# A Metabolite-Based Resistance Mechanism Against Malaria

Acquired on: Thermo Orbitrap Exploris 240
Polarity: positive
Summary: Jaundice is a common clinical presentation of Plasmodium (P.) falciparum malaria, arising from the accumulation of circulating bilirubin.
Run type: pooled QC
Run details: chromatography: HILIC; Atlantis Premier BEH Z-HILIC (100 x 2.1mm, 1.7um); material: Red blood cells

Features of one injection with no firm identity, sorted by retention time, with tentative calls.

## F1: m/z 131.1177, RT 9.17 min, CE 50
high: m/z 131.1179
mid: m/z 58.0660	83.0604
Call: Ion formula C6H15N2O+; adduct and structure open. This scan alone may not settle the call. Confidence 0.96.
Assigned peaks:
  m/z 131.1179 precursor
  m/z 83.0604 C4H7N2+ loss of C2H8O
  m/z 58.0660 C3H8N+ loss of C3H7NO

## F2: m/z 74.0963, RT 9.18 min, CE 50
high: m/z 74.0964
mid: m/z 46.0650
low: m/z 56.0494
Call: Ion formula C4H12N+; adduct and structure open. May be an in-source fragment. Confidence 1.00.
Assigned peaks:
  m/z 74.0964 precursor
  m/z 46.0650 C2H8N+ loss of C2H4

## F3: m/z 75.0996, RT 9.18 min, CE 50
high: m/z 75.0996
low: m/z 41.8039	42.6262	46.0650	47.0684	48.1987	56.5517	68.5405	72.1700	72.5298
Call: Ion formula C4H12N+; adduct and structure open. What was isolated is the M+1 isotope of that ion.

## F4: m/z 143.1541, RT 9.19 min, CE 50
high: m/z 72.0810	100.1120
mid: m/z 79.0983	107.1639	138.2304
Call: Ion formula C8H19N2+; adduct and structure open. Confidence 1.00.
Assigned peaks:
  m/z 100.1120 C6H14N+ loss of C2H5N
  m/z 72.0810 C4H10N+ loss of C4H9N

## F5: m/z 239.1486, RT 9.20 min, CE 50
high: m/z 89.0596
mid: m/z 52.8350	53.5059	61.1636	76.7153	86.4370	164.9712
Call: Ion formula C10H23O6+; adduct and structure open. This scan alone may not settle the call. Some main peaks are unassigned, so the spectrum may be mixed.

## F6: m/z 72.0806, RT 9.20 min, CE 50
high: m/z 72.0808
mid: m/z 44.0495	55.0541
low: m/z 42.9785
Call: Ion C4H10N+, likely [M+H]+ of C4H9N; structure open. Confidence 0.88.
Assigned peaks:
  m/z 72.0808 precursor
  m/z 55.0541 C4H7+ loss of NH3
  m/z 44.0495 C2H6N+ loss of C2H4
Candidates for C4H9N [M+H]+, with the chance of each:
  Pyrrolidine, C1CCNC1 (0.18)
  other (0.82)

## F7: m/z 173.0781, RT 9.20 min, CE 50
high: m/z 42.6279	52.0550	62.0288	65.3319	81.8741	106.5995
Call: Ion formula C6H14NaO4+; adduct and structure open. This ion alone may not settle the call. Some main peaks are unassigned, so the spectrum may be mixed.

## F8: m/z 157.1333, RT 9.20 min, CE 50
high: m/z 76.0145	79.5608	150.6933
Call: Ion formula C8H17N2O+; adduct and structure open. This scan alone may not settle the call. Some main peaks are unassigned, so the spectrum may be mixed.

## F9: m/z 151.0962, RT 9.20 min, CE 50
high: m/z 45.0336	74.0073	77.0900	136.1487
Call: Ion C6H15O4+, likely [M+H]+ of C6H14O4; structure open.

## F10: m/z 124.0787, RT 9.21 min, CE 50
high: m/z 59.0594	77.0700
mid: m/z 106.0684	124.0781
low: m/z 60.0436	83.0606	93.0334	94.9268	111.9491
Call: Precursor loses H2O to 106.0684.

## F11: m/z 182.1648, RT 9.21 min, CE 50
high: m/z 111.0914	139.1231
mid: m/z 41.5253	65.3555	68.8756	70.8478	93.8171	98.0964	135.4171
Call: Ion C10H20N3+, likely [M+H]+ of C10H19N3; structure open. Confidence 0.90.
Assigned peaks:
  m/z 139.1231 C8H15N2+ loss of C2H5N
  m/z 111.0914 C6H11N2+ loss of C4H9N
  m/z 98.0964 C6H12N+ loss of C4H8N2
Candidates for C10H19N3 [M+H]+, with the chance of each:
  2-(4,5-diethyl-2-methylimidazol-1-yl)ethanamine, CCc1nc(C)n(CCN)c1CC (0.14)
  other (0.86)

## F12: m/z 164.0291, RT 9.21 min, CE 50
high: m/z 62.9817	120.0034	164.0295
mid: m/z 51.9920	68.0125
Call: Reads as inorganic or metal-containing ion. This scan alone may not settle the call. Confidence 0.78.

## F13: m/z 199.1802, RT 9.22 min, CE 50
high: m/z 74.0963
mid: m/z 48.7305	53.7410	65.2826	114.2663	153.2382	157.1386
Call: Ion formula C11H23N2O+; adduct and structure open. This scan alone may not settle the call. Some main peaks are unassigned, so the spectrum may be mixed.

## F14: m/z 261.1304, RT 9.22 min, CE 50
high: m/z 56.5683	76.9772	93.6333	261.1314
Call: Ion formula C10H22NaO6+; adduct and structure open. This ion alone may not settle the call. Some main peaks are unassigned, so the spectrum may be mixed.

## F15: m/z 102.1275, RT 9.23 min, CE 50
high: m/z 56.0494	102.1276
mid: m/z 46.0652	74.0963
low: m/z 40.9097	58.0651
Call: Ion C6H16N+, likely [M+H]+ of C6H15N; structure open. The spectrum may be mixed.

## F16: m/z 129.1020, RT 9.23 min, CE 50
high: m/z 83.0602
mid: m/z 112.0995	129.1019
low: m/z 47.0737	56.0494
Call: Ion C6H13N2O+, likely [M+H]+ of C6H12N2O; structure open. Confidence 0.84. The spectrum may be mixed.
Assigned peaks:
  m/z 129.1019 precursor
  m/z 83.0602 C4H7N2+ loss of C2H6O

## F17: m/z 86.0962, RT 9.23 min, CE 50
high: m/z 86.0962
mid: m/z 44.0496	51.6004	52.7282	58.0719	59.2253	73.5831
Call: Ion formula C5H12N+; adduct and structure open. This scan alone may not settle the call. Some main peaks are unassigned, so the spectrum may be mixed.

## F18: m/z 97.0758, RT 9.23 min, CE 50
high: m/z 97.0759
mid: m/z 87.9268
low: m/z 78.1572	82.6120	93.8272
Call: Ion formula C5H9N2+; adduct and structure open. This scan alone may not settle the call.

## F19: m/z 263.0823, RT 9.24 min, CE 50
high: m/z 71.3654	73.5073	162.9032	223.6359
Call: Best ion formula, uncertain: C8H20KN2O3S+. This ion alone may not settle the call. Some main peaks are unassigned, so the spectrum may be mixed.

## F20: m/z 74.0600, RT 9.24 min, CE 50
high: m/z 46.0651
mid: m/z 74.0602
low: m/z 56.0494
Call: Ion C3H8NO+, likely [M+H]+ of C3H7NO; structure open. Confidence 0.97. The spectrum may be mixed.
Assigned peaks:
  m/z 74.0602 precursor
  m/z 56.0494 C3H6N+ loss of H2O
  m/z 46.0651 C2H8N+ loss of CO
Candidates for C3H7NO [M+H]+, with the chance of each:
  Dimethylformamide, CN(C)C=O (0.33)
  N-Methylacetamide, CNC(C)=O (0.13)
  Aminoacetone, CC(=O)CN (0.04)
  Propanamide, CCC(N)=O (0.03)
  other (0.47)

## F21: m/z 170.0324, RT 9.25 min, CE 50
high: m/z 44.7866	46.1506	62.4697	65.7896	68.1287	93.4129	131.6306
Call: Ion formula C4H9KN3O2+; adduct and structure open. This ion alone may not settle the call. Some main peaks are unassigned, so the spectrum may be mixed.

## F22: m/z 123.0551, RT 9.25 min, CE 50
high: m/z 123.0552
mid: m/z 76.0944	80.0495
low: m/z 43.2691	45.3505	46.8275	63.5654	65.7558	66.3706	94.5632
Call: Ion formula C6H7N2O+; adduct and structure open. This scan alone may not settle the call.

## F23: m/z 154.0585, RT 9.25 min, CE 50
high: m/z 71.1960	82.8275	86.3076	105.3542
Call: Best ion formula, uncertain: C4H9N3NaO2+. This scan alone may not settle the call. Some main peaks are unassigned, so the spectrum may be mixed.

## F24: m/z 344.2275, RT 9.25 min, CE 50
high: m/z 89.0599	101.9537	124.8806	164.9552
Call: [M+NH4]+ of C14H30O8; best candidate, uncertain: heptaethylene glycol, OCCOCCOCCOCCOCCOCCOCCO. Some main peaks are unassigned, so the spectrum may be mixed.

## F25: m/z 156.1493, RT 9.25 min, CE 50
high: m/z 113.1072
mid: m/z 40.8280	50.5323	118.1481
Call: Ion C8H18N3+, likely [M+H]+ of C8H17N3; structure open. This scan alone may not settle the call. Confidence 0.75.
Assigned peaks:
  m/z 113.1072 C6H13N2+ loss of C2H5N

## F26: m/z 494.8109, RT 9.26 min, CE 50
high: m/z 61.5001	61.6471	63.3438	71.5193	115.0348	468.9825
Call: Reads as inorganic or metal-containing ion. This scan alone may not settle the call. Confidence 0.78.

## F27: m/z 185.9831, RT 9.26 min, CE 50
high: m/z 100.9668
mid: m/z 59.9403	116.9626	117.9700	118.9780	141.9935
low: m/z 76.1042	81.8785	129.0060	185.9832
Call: Reads as inorganic or metal-containing ion. Confidence 0.80.

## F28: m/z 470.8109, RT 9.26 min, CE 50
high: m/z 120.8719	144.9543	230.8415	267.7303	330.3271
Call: Reads as inorganic or metal-containing ion. Confidence 0.65.

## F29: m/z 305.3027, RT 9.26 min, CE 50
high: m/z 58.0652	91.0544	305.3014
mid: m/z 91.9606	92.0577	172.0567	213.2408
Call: [M]+ of C21H38N: Benzododecinium, CCCCCCCCCCCC[N+](C)(C)Cc1ccccc1, or an isomer much like it. What was isolated is the M+1 isotope of that ion. Confidence 0.90.

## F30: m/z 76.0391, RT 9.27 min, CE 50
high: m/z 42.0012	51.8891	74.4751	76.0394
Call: Best ion formula, uncertain: C2H6NO2+. This scan alone may not settle the call. Some main peaks are unassigned, so the spectrum may be mixed.

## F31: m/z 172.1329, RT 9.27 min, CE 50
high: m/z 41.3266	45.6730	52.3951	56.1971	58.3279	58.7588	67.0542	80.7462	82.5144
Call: Ion formula C9H18NO2+; adduct and structure open. This scan alone may not settle the call. Some main peaks are unassigned, so the spectrum may be mixed.

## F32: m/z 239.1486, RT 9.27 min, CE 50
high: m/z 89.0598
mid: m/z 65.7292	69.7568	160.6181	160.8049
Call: Ion formula C10H23O6+; adduct and structure open. This scan alone may not settle the call. Some main peaks are unassigned, so the spectrum may be mixed.

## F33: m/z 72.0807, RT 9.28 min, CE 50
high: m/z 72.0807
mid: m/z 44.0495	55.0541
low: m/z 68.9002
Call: Ion C4H10N+, likely [M+H]+ of C4H9N; structure open. Confidence 0.89.
Assigned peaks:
  m/z 72.0807 precursor
  m/z 55.0541 C4H7+ loss of NH3
  m/z 44.0495 C2H6N+ loss of C2H4
Candidates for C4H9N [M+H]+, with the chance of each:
  Pyrrolidine, C1CCNC1 (0.18)
  other (0.82)

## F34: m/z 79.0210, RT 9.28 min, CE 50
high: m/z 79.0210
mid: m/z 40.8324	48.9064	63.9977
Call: [M+H]+ of C2H6OS, probably Dimethyl sulfoxide, C[S+](C)[O-]. This scan alone may not settle the call. Confidence 0.73.
Candidates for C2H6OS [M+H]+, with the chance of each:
  Dimethyl sulfoxide, C[S+](C)[O-] (0.73)
  2-Mercaptoethanol, OCCS (0.11)
  other (0.16)
